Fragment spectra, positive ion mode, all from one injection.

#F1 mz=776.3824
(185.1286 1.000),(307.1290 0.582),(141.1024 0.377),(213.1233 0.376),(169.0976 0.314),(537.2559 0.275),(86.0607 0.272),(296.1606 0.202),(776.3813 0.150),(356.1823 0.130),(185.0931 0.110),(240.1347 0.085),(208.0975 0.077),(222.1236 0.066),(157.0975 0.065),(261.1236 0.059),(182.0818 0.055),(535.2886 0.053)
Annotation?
Low-mass fragments fit 169.0976 C8H13N2O2+, 157.0975 C7H13N2O2+, 141.1024 C7H13N2O+, 86.0607 C4H8NO+. Retention 233 s.

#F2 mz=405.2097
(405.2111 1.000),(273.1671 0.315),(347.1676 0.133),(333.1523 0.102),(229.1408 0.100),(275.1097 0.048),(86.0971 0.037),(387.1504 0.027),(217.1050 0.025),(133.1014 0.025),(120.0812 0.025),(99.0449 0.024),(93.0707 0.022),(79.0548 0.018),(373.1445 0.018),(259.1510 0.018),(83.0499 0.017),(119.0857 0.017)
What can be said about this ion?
Precursor loses C5H8O4 to 273.1671. Low-mass fragments fit 133.1014 C10H13+, 120.0812 C8H10N+, 119.0857 C9H11+, 79.0548 C6H7+. Retention 261 s.

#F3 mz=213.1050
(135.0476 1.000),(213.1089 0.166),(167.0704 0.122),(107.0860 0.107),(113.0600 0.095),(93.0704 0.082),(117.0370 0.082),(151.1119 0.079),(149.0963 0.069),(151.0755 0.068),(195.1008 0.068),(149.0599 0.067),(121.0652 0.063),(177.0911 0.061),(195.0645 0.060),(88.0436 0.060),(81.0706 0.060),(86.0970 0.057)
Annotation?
Low-mass fragments fit 151.1119 C10H15O+, 149.0963 C10H13O+, 121.0652 C8H9O+, 107.0860 C8H11+, 93.0704 C7H9+. Retention 173 s.

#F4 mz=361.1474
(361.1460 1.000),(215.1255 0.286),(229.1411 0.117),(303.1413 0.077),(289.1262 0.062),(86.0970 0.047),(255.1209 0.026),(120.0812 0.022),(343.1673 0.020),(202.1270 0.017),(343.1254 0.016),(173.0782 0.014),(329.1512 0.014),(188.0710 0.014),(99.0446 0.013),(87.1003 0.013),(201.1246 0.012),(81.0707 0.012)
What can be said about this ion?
Low-mass fragments fit 120.0812 C8H10N+, 86.0970 C5H12N+. Retention 250 s.

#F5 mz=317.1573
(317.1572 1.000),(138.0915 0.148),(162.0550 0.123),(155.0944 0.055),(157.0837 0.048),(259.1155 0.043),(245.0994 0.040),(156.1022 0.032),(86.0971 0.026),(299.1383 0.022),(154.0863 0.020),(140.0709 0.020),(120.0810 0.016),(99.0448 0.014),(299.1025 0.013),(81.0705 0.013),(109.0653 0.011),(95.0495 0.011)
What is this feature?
Low-mass fragments fit 156.1022 C8H14NO2+, 154.0863 C8H12NO2+, 140.0709 C7H10NO2+, 138.0915 C8H12NO+, 120.0810 C8H10N+. Retention 233 s.

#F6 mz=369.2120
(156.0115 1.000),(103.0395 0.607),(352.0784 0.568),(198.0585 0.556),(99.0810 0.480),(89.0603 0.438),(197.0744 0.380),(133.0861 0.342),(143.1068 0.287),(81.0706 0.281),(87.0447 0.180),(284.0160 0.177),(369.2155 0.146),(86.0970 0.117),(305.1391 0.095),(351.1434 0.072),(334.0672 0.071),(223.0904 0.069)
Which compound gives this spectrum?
Low-mass fragments fit 143.1068 C8H15O2+, 133.0861 C6H13O3+, 103.0395 C4H7O3+, 99.0810 C6H11O+, 89.0603 C4H9O2+. Retention 275 s.

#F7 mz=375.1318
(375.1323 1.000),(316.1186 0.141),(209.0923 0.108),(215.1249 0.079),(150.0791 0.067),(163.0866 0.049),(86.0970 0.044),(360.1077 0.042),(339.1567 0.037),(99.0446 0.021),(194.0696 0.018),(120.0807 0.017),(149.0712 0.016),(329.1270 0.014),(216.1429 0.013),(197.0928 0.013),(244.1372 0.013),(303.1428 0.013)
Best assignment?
Precursor loses HCl to 339.1567, CH2O2 to 329.1270. Low-mass fragments fit 163.0866 C9H11N2O+, 120.0807 C8H10N+, 99.0446 C5H7O2+, 86.0970 C5H12N+. Retention 264 s.

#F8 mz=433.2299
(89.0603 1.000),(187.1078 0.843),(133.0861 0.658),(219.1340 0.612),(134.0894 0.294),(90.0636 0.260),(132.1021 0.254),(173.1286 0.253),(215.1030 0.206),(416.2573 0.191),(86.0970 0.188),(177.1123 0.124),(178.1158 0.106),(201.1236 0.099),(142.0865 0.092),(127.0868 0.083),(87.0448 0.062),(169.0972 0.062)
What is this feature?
Low-mass fragments fit 173.1286 C8H17N2O2+, 133.0861 C6H13O3+, 132.1021 C6H14NO2+, 89.0603 C4H9O2+, 86.0970 C5H12N+. Retention 226 s.

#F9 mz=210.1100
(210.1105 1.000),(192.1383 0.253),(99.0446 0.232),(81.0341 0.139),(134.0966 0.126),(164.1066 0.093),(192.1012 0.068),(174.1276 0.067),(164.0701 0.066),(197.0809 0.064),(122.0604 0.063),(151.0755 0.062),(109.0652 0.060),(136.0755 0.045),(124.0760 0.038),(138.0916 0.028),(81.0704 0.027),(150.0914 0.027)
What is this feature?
C9H17NNaO3+; most likely C9H17NO3 as [M+Na]+. No structure assigned. Another ion of the same compound would help confirm this. Estimated probability 0.91. Retention 239 s.

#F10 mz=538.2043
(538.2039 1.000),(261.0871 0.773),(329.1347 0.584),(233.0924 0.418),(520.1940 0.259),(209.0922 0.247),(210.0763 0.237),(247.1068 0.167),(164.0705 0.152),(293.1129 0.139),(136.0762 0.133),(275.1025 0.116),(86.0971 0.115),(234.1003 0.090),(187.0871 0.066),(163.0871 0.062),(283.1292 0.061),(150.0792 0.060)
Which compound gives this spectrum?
Precursor loses H2O to 520.1940. Low-mass fragments fit 136.0762 C8H10NO+. Retention 187 s.

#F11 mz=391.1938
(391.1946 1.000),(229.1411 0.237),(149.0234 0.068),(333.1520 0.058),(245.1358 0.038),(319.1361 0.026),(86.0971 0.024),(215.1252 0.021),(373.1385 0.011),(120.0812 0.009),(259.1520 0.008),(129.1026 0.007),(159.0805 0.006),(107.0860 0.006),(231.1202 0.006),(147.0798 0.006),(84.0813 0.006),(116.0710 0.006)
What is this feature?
Precursor loses C6H10O4 to 245.1358, C6H10O5 to 229.1411. Low-mass fragments fit 149.0234 C8H5O3+, 86.0971 C5H12N+. Retention 222 s.

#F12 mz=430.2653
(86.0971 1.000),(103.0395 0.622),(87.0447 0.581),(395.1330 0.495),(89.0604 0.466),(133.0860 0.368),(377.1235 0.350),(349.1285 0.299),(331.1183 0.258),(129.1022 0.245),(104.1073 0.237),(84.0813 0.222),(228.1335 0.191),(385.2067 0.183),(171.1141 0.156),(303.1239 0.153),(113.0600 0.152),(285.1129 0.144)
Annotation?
The ion is C18H40NO10+. This scan alone may not settle the call. Estimated probability 0.95. Retention 219 s.

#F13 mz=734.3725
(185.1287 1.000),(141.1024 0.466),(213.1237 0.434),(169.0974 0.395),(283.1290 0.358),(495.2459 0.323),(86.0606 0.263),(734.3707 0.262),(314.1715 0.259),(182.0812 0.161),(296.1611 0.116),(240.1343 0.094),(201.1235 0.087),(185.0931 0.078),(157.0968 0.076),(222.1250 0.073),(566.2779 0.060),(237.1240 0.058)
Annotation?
Low-mass fragments fit 169.0974 C8H13N2O2+, 141.1024 C7H13N2O+, 86.0606 C4H8NO+. Retention 206 s.

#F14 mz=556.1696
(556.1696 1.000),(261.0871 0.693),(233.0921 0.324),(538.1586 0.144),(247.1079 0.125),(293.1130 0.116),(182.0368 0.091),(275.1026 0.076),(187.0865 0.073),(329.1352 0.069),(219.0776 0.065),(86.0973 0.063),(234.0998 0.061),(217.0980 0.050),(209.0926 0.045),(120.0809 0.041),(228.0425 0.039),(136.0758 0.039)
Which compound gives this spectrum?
Low-mass fragments fit 136.0758 C8H10NO+, 120.0809 C8H10N+. Retention 294 s.

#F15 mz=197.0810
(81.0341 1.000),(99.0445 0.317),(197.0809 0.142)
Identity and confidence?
The ion is C10H13O4+. Estimated probability 0.99. Retention 168 s.

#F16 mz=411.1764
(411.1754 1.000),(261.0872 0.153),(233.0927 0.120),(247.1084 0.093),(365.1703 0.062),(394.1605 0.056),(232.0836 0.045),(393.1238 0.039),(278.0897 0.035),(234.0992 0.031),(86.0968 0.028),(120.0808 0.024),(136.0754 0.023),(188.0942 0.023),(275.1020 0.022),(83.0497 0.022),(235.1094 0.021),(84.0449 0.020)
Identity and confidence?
Peaks explained: 261.0872 C13H13N2O4+, 247.1084 C13H15N2O3+, 233.0927 C12H13N2O3+, 136.0754 C8H10NO+, 120.0808 C8H10N+, 86.0968 C5H12N+. Ion formula probably C19H27N2O8+. Estimated probability 0.59. Retention 187 s.
Structure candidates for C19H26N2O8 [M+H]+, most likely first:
  CC=C(C)C(=O)OCC1(O)CC(=NCC(=O)O)C(OC)=C(NC(=CC)C(=O)O)C1 (in silico): 0.13
  not listed: 0.87

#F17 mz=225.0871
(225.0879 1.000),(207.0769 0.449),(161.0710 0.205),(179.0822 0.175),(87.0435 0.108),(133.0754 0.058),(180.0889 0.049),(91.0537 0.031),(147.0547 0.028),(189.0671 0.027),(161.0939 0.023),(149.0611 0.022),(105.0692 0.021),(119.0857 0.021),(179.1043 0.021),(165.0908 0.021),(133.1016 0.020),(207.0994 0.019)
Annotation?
Fragment formulas: 207.0769 C10H11N2O3+, 161.0710 C9H9N2O+. C10H13N2O4+; most likely C10H12N2O4 as [M+H]+. No structure assigned. Estimated probability 0.90. Retention 176 s.

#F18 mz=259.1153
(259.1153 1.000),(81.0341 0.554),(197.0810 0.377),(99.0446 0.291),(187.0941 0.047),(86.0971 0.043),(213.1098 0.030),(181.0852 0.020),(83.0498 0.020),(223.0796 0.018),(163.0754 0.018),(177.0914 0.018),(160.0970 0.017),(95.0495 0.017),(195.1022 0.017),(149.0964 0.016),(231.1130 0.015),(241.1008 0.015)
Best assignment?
Ion formula probably C10H20NaO6+. Another ion of the same compound would help confirm this. Estimated probability 0.85. Retention 192 s.

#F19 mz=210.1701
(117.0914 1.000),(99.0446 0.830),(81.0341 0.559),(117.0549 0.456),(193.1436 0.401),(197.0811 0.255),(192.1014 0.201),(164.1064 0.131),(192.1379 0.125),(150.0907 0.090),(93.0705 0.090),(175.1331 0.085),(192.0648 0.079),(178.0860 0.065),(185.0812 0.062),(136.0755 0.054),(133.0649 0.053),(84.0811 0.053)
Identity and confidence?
Fragment formulas: 117.0914 C6H13O2+, 99.0446 C5H7O2+, 81.0341 C5H5O+. C9H24NO4+; most likely C9H20O4 as [M+NH4]+. No structure assigned. Class: Organooxygen compounds. Estimated probability 0.90. Retention 205 s.

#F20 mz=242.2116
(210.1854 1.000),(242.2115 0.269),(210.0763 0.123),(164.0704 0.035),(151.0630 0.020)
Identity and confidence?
C14H28NO2+; most likely C14H27NO2 as [M+H]+. No structure assigned. Estimated probability 0.87. Retention 235 s.

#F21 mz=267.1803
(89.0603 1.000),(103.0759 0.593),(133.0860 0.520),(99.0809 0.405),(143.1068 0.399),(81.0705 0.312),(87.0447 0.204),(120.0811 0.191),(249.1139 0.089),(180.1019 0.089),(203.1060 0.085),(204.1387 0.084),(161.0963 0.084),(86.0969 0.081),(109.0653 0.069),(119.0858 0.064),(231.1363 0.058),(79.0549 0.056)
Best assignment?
Ranked ion formulas (unconfirmed): C12H27O6+ (68% of fragment height). If right, neutral C12H26O6, [M+H]+. Under C12H27O6+: fragment formulas: 133.0860 C6H13O3+, 103.0759 C5H11O2+, 99.0809 C6H11O+, 89.0603 C4H9O2+. Retention 226 s.

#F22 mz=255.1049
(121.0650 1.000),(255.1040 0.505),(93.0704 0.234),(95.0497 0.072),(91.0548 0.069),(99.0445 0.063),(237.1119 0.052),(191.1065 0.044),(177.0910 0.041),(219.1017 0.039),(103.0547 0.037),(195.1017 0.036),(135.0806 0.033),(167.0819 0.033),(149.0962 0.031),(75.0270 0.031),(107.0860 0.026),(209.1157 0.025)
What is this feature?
Ranked ion formulas (unconfirmed): C13H19O3S+ (78% of fragment height). Under C13H19O3S+: fragment formulas: 121.0650 C8H9O+, 95.0497 C6H7O+, 93.0704 C7H9+, 91.0548 C7H7+. Retention 260 s.

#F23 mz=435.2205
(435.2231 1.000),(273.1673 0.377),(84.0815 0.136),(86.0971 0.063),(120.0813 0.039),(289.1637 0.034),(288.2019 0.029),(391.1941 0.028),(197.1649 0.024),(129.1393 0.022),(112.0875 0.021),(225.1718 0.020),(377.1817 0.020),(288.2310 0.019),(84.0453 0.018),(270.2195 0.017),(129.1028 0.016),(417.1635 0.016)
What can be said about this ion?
Precursor loses C6H10O5 to 273.1673. Low-mass fragments fit 129.1393 C7H17N2+, 120.0813 C8H10N+, 112.0875 C5H10N3+, 86.0971 C5H12N+, 84.0815 C5H10N+. Retention 234 s.

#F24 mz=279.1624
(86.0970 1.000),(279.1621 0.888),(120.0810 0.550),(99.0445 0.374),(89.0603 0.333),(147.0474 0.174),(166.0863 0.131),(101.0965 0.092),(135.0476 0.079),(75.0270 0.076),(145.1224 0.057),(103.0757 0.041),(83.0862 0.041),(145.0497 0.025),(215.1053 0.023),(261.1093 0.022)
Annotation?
Low-mass fragments fit 145.1224 C8H17O2+, 120.0810 C8H10N+, 101.0965 C6H13O+, 89.0603 C4H9O2+, 86.0970 C5H12N+. Retention 262 s.

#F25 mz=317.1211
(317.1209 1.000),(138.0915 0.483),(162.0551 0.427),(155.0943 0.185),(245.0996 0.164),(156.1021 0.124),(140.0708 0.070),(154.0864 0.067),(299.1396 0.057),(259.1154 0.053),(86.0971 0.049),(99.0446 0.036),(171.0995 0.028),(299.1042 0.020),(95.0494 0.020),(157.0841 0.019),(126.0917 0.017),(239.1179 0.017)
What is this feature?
Low-mass fragments fit 156.1021 C8H14NO2+, 154.0864 C8H12NO2+, 140.0708 C7H10NO2+, 138.0915 C8H12NO+, 86.0971 C5H12N+. Retention 229 s.

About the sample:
Source given for the study: environmental samples
Acquired on: Q Exactive
Preparation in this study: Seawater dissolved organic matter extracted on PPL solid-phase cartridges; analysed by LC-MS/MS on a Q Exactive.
This injection: setting: coastal survey (SMART); extract: PPL solid phase extraction; material: seawater dissolved organic matter (PPL extract)
Title: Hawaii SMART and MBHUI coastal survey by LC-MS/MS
